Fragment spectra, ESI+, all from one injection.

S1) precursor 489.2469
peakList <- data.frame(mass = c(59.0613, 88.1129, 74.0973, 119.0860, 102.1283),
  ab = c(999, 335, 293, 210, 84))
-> Ion formula probably C27H37O8+. Another ion of the same compound would help confirm this. Some main peaks are unassigned, so the spectrum may be mixed. RT 2.0 min.

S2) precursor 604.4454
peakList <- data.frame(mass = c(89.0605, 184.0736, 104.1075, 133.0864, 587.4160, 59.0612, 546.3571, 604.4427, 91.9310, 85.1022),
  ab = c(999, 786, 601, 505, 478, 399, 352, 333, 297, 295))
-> Fragments with one fitting formula: 104.1075 C5H14NO+, 89.0605 C4H9O2+, 85.1022 C6H13+, 59.0612 C2H7N2+. No confident formula. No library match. RT 3.7 min.

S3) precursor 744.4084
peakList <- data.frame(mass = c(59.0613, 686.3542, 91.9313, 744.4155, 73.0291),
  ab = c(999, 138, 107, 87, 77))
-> Fragments with one fitting formula: 73.0291 C3H5O2+, 59.0613 C2H7N2+. No confident formula. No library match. RT 4.2 min.

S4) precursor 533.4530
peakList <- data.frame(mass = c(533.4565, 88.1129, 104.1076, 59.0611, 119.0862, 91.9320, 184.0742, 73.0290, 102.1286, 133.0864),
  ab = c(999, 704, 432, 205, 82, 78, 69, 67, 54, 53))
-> Ion formula probably C32H62NaO4+. Another ion of the same compound would help confirm this. Some main peaks are unassigned, so the spectrum may be mixed. RT 4.7 min.

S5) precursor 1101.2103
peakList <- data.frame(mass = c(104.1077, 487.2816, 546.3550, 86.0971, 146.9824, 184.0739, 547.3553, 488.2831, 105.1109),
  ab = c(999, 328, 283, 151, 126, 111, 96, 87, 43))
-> Fragments with one fitting formula: 104.1077 C5H14NO+, 86.0971 C5H12N+. No confident formula. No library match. RT 4.9 min.

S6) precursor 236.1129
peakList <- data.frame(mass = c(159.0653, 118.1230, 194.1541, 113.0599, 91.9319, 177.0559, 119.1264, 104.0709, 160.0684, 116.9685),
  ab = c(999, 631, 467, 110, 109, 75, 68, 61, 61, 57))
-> Composition C9H18NO6+; not identified further. This scan alone may not settle the call. RT 10.2 min.
Annotated peaks: 159.0653 C7H11O4+ (C2H7NO2 lost); 113.0599 C6H9O2+

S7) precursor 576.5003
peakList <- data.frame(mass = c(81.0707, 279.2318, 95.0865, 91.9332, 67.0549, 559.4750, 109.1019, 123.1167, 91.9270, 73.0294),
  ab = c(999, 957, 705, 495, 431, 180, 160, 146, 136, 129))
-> Likely formula C36H62O4 ([M+NH4]+, ion C36H66NO4+). RT 10.8 min.
Annotated peaks: 559.4750 C36H63O4+ (NH3 lost); 279.2318 C18H31O2+; 123.1167 C9H15+; 109.1019 C8H13+; 95.0865 C7H11+; 81.0707 C6H9+; 73.0294 C3H5O2+; 67.0549 C5H7+
Ranked candidates for C36H62O4 [M+NH4]+: CCCCCC=CCC=CCCCCCCCC(=O)OC(C=CC=CCCCCCCCC(=O)O)CCCCC (7%); CCCCCC=CCC=CCCCCCCCC(=O)OC(CCCCCCC=CCC=CCCCCC)C(=O)O (6%); not listed (87%)

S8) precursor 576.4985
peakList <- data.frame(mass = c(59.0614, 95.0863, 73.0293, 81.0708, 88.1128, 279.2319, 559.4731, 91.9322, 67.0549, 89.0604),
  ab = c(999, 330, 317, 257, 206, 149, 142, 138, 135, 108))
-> Ion formula probably C36H66NO4+. This scan alone may not settle the call. RT 11.6 min.
Annotated peaks: 559.4731 C36H63O4+ (NH3 lost); 279.2319 C18H31O2+; 95.0863 C7H11+; 81.0708 C6H9+; 73.0293 C3H5O2+; 67.0549 C5H7+

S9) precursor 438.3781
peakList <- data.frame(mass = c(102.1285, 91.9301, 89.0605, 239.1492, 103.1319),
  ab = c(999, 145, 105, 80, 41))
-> Ion formula probably C23H52NO6+. Class: Organooxygen compounds. RT 12.0 min.
Annotated peaks: 239.1492 C10H23O6+

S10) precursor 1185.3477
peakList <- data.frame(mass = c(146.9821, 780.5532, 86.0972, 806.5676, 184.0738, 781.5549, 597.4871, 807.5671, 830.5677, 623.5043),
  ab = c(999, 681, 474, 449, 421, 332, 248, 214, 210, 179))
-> Fragments with one fitting formula: 86.0972 C5H12N+. No confident formula. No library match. RT 12.6 min.

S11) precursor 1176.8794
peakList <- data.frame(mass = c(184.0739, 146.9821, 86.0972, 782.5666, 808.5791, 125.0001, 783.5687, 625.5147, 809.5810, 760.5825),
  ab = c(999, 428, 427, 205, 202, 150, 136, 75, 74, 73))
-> Fragments with one fitting formula: 86.0972 C5H12N+. No confident formula. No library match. RT 13.0 min.

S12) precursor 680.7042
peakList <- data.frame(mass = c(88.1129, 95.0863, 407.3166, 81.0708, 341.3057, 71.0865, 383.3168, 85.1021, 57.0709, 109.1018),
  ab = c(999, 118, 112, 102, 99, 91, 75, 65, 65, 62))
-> Fragments with one fitting formula: 109.1018 C8H13+, 95.0863 C7H11+, 88.1129 C5H14N+, 85.1021 C6H13+, 81.0708 C6H9+, 71.0865 C5H11+, 57.0709 C4H9+. Candidate ion formulas, none certain: C48H90N+, score 0.14. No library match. RT 14.4 min.

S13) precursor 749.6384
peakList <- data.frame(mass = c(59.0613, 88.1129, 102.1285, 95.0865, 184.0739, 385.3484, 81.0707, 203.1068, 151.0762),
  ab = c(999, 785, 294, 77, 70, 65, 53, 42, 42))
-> Ion formula probably C45H85N2O6+. Another ion of the same compound would help confirm this. RT 14.7 min.
Annotated peaks: 385.3484 C27H45O+; 203.1068 C13H15O2+; 151.0762 C9H11O2+; 102.1285 C6H16N+; 95.0865 C7H11+; 88.1129 C5H14N+; 81.0707 C6H9+; 59.0613 C2H7N2+

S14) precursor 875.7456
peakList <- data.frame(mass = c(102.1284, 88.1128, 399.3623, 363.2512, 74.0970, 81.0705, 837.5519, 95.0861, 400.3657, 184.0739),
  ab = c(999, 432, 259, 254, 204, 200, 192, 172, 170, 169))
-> Fragments with one fitting formula: 102.1284 C6H16N+, 95.0861 C7H11+, 88.1128 C5H14N+, 81.0705 C6H9+, 74.0970 C4H12N+. No confident formula. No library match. RT 15.4 min.

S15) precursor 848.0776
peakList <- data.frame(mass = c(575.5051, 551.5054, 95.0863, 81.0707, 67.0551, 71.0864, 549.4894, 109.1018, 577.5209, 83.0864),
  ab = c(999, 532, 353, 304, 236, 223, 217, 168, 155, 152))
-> Fragments with one fitting formula: 109.1018 C8H13+, 95.0863 C7H11+, 83.0864 C6H11+, 81.0707 C6H9+, 71.0864 C5H11+, 67.0551 C5H7+. No confident formula. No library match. RT 16.5 min.

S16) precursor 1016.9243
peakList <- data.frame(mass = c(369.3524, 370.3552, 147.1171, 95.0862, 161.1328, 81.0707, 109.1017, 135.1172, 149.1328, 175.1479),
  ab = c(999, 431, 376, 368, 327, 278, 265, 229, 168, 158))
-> Fragments with one fitting formula: 109.1017 C8H13+, 95.0862 C7H11+, 81.0707 C6H9+. No confident formula. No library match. RT 16.7 min.

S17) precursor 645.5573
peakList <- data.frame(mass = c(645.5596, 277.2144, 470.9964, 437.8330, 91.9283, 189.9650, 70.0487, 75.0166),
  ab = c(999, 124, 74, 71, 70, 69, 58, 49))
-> Composition C43H74NaO2+; not identified further. Another ion of the same compound would help confirm this. RT 17.0 min.

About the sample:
Source: Homo sapiens
Mass spectrometer: Q-Exactive
Preparation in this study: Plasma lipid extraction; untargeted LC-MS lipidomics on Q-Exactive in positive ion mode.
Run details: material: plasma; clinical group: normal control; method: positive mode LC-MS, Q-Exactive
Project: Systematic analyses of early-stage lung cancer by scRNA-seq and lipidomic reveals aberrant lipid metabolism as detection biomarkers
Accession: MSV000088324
